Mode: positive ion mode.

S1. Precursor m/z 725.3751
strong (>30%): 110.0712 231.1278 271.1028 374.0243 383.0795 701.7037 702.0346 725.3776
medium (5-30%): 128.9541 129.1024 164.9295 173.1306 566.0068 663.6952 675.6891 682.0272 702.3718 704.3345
Small ions: 129.1024 C6H13N2O+, 110.0712 C5H8N3+. Possible markers: 110.0712 (histidine immonium). Formula: undetermined. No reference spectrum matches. The spectrum may be mixed. RT 11.1 min. CE 15.

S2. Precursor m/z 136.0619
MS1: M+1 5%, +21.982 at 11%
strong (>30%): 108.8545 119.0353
Ion formula C5H6N5+; adduct and structure open. A better scan would help confirm this. RT 11.2 min. CE 15.
Peak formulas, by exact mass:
- m/z 119.0353 C5H3N4+ loss of NH3

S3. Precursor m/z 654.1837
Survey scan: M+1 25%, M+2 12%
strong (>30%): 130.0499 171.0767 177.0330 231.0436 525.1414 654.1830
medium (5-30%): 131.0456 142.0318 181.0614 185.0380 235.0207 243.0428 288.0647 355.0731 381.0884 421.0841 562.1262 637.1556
Tentative composition C22H36N7O12S2+. RT 12.4 min. CE 15.
Peak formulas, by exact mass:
- m/z 654.1830 precursor
- m/z 637.1556 C22H33N6O12S2+ loss of NH3
- m/z 181.0614 C8H9N2O3+
- m/z 171.0767 C7H11N2O3+
- m/z 142.0318 C6H8NOS+
- m/z 131.0456 C4H7N2O3+
- m/z 130.0499 C5H8NO3+

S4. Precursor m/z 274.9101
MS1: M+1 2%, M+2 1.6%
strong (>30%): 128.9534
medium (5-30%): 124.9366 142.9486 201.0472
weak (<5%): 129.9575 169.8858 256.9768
Reads as inorganic or metal-containing ion. RT 11.5 min. CE 15.

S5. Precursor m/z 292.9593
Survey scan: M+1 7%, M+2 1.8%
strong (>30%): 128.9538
Reads as inorganic or metal-containing ion. A better scan would help confirm this. RT 11.4 min. CE 15.

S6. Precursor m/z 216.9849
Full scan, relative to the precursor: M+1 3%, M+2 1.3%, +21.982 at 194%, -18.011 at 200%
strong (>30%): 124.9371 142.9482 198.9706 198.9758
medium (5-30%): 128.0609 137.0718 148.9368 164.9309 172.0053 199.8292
Reads as inorganic or metal-containing ion. RT 11.4 min. CE 15.

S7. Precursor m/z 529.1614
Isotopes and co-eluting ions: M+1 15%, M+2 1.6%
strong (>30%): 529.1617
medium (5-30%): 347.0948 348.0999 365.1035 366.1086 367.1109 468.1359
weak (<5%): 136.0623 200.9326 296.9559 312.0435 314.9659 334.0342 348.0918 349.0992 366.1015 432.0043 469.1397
Tentative composition C18H32NaO16+. The selected precursor is its M+2 isotope peak. RT 12.7 min. CE 15.

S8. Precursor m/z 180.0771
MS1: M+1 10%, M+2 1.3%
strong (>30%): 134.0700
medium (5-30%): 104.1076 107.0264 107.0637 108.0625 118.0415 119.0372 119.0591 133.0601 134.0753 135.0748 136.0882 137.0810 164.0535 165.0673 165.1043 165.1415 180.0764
Ion formula C8H10N3O2+; adduct and structure open. A better scan would help confirm this. RT 12.3 min. CE 15.

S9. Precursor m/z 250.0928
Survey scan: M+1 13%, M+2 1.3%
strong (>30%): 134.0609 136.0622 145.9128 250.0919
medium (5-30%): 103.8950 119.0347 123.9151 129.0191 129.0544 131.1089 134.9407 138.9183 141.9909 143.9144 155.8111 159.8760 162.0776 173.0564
Ion formula C10H12N5O3+; adduct and structure open. Possibly formed in the source. Some main peaks are unassigned, so the spectrum may be mixed. RT 13.1 min. CE 15.

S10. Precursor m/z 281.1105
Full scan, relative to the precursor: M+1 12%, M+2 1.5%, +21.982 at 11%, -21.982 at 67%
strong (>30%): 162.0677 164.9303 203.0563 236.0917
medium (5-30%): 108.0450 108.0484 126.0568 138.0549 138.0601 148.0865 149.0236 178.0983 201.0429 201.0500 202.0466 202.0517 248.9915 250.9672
Tentative composition C11H18N2NaO5+. Another ion of the same compound would help confirm this. Some main peaks are unassigned, so the spectrum may be mixed. RT 11.9 min. CE 15.

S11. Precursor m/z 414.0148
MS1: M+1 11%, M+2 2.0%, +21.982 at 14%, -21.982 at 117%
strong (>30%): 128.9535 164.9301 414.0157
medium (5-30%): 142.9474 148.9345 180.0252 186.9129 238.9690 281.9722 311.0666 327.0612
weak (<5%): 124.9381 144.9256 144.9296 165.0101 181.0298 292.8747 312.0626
Reads as inorganic or metal-containing ion. RT 11.3 min. CE 15.

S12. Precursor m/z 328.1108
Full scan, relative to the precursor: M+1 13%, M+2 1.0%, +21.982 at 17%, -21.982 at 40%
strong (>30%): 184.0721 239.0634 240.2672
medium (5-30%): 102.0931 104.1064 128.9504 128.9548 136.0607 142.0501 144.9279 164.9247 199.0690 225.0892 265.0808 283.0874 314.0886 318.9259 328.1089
Precursor loses C5H7NO3 to 199.0690. Small ions: 142.0501 C6H8NO3+, 104.1064 C5H14NO+. Formula: undetermined. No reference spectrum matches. RT 11.1 min. CE 15.

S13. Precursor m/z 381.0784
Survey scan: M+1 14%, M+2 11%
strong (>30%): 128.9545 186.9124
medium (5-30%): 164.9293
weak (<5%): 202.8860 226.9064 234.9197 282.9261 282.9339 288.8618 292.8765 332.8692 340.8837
Reads as inorganic or metal-containing ion. RT 11.3 min. CE 15.

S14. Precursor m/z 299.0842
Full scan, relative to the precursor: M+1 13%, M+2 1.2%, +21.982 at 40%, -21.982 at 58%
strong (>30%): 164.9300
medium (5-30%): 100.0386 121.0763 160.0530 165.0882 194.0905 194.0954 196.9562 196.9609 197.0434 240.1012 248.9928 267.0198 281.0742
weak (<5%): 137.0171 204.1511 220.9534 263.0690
Small ions: 121.0763 C7H9N2+, 100.0386 C4H6NO2+. Formula: undetermined. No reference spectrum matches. RT 11.7 min. CE 15.

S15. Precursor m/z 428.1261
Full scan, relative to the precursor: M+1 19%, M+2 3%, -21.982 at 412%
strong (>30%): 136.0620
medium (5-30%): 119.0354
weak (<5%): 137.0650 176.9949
Ion formula C15H23N3NaO10+; adduct and structure open. Another ion of the same compound would help confirm this. RT 12.2 min. CE 15.

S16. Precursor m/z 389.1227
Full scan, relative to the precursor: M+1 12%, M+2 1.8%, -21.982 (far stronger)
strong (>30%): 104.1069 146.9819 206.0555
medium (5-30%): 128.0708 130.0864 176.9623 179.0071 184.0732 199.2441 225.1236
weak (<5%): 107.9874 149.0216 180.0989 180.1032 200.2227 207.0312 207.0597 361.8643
Small ions: 130.0864 C6H12NO2+, 128.0708 C6H10NO2+, 104.1069 C5H14NO+. Possible markers: 104.1069 (choline). Formula: undetermined. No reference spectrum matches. RT 13.0 min. CE 15.

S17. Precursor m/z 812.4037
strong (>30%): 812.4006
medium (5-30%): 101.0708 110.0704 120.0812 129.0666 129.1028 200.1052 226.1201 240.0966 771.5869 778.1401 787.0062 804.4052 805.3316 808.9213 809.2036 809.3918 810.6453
Small ions: 129.1028 C6H13N2O+, 120.0812 C8H10N+, 110.0704 C5H8N3+, 101.0708 C4H9N2O+. Possible markers: 120.0812 (phenylalanine immonium), 110.0704 (histidine immonium). Formula: undetermined. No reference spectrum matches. The spectrum may be mixed. RT 12.3 min. CE 15.

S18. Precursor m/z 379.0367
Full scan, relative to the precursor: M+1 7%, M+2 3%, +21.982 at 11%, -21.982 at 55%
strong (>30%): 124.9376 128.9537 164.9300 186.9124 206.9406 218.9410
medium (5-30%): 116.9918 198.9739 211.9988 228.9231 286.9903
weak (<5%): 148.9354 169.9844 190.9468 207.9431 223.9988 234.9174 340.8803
Reads as inorganic or metal-containing ion. RT 11.5 min. CE 15.

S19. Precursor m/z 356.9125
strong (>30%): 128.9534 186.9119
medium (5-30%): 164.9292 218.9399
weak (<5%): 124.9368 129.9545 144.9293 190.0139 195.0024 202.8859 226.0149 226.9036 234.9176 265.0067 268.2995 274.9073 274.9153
Reads as inorganic or metal-containing ion. The spectrum may be mixed. RT 11.5 min. CE 15.

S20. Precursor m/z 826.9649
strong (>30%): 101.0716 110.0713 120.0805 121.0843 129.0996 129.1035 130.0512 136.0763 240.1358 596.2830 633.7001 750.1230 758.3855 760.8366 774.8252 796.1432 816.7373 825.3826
Small ions: 136.0763 C8H10NO+, 120.0805 C8H10N+, 101.0716 C4H9N2O+. Possible markers: 136.0763 (tyrosine immonium), 120.0805 (phenylalanine immonium). Formula: undetermined. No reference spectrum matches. The spectrum may be mixed. RT 12.9 min. CE 15.

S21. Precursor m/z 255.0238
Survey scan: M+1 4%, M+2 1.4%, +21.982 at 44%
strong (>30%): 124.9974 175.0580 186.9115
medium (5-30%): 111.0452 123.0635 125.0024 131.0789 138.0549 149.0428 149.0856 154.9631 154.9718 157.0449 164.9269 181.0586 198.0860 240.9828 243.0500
Tentative composition C5H13NaO8P+. A better scan would help confirm this. Some main peaks are unassigned, so the spectrum may be mixed. RT 11.7 min. CE 15.

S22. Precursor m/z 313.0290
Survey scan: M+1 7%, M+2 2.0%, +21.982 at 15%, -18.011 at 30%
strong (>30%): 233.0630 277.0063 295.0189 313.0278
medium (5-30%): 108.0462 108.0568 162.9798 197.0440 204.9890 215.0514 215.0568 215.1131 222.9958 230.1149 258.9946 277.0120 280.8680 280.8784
Ion formula C7H15NaO10P+; adduct and structure open. RT 12.1 min. CE 15.

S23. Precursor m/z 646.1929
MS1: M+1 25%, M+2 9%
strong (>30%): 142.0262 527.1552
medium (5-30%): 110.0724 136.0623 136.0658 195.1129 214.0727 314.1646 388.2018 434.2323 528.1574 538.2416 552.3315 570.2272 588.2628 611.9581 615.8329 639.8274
Formula: undetermined. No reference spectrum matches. RT 12.8 min. CE 15.

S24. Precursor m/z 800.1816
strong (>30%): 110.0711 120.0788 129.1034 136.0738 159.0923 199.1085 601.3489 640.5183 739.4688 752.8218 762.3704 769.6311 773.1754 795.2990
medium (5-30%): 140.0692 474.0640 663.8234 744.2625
Precursor loses HCN to 773.1754. Small ions: 110.0711 C5H8N3+. Possible markers: 110.0711 (histidine immonium). Formula: undetermined. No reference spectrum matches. The spectrum may be mixed. RT 12.9 min. CE 15.

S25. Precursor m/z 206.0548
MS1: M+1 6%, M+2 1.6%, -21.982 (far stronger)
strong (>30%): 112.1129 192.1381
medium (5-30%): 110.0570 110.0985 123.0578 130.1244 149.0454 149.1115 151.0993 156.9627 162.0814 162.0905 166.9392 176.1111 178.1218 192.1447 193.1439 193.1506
Tentative composition C5H14NNaO4P+. Another ion of the same compound would help confirm this. Some main peaks are unassigned, so the spectrum may be mixed. RT 13.1 min. CE 15.

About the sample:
Acquired on: Waters SYNAPT G2-S
